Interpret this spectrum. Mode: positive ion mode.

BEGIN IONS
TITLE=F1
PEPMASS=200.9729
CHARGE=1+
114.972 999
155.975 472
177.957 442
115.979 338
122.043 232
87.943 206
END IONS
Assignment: Reads as inorganic or metal-containing ion. (p = 0.80). RT = 95 s Collision energy 30.

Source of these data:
Instrument: Thermo Orbitrap Exploris 120
Study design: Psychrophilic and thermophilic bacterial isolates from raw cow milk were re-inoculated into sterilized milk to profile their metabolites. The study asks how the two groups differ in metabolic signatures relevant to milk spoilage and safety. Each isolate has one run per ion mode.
Material: sterilized milk culture
Treatment: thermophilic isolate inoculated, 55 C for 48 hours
Strain: isolate FR1
Group: thermophile
Method: positive ion mode
Dataset: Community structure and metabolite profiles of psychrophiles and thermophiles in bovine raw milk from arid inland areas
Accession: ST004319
